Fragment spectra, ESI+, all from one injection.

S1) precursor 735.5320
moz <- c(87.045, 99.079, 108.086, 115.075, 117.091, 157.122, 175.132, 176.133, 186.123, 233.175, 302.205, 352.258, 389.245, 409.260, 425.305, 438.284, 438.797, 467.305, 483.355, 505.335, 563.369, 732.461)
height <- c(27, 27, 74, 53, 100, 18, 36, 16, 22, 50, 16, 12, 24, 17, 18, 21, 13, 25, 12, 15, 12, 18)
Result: Small ions: 87.045 C4H7O2+. RT 9.4 min.

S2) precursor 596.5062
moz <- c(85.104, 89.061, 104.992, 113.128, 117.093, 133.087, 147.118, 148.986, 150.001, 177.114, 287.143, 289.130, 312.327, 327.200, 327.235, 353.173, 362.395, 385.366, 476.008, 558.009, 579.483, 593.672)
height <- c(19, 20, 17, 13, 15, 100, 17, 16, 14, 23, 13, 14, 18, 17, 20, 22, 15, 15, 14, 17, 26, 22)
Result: Ion formula probably C32H70NO8+. RT 9.6 min.

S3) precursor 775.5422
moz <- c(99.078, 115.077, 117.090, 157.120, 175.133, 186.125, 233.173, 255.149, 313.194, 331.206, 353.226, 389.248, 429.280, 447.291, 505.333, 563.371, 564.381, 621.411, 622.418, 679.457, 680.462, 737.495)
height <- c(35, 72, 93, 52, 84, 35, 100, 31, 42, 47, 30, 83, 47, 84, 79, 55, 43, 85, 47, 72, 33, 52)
label <- c(NA, "C6H11O2+", "C6H13O2+", NA, "C9H19O3+", NA, "C12H25O4+", NA, NA, NA, NA, NA, "C23H42O5P+", NA, NA, "C29H56O8P+", NA, "C32H62O9P+", NA, "C35H68O10P+ (C7H12 lost)", NA, NA)
Result: Ion formula probably C42H80O10P+. RT 9.6 min.

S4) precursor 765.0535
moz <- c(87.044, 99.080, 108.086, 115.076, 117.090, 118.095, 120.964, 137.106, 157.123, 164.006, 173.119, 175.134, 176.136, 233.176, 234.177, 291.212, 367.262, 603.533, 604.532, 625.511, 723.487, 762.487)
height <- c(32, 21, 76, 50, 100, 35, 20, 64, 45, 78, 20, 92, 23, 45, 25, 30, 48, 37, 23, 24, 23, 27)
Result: Small ions: 87.044 C4H7O2+. RT 9.7 min.

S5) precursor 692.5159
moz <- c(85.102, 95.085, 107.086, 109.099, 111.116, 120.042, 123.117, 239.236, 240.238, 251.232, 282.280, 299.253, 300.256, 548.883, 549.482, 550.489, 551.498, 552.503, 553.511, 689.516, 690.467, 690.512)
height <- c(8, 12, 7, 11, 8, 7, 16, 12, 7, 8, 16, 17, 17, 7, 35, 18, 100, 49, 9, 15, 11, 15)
label <- c("C6H13+", "C7H11+", "C8H11+", NA, "C8H15+", NA, "C9H15+", "C16H31O+", NA, NA, "C18H36NO+", NA, "C17H34NO3+", NA, NA, NA, NA, NA, NA, NA, NA, NA)
Result: Likely the lipid PE 32:0 (C37H74NO8P, [M+H]+). RT 9.8 min.

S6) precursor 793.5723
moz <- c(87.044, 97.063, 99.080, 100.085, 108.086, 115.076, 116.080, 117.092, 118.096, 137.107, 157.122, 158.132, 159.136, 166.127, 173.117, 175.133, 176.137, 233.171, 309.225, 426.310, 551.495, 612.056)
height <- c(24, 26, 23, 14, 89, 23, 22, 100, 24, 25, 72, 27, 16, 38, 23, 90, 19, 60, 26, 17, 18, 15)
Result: Small ions: 87.044 C4H7O2+. RT 9.9 min.

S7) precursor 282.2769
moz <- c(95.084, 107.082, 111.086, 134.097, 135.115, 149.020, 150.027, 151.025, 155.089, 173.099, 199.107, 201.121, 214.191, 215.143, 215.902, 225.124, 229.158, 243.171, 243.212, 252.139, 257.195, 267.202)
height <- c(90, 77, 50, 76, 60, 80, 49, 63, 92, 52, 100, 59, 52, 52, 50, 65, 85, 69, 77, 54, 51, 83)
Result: Ion formula probably C18H36NO+. May be an in-source fragment. Much of the strong signal is not assigned to this ion. RT 10.0 min.

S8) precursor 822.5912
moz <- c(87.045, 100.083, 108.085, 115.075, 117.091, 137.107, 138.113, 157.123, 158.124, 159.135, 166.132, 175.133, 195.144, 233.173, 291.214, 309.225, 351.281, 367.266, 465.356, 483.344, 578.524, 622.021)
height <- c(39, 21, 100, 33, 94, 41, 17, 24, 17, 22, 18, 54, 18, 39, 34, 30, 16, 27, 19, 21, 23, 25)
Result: Small ions: 87.045 C4H7O2+. RT 10.1 min.

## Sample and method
Source given for the study: environmental samples
MS platform: maXis
Preparation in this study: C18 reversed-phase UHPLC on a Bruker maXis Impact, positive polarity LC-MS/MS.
Setting: cave
Material: bacterial isolate
Project: Cave Bacteria Metabolic Profiling
Tags: Cave Bacteria
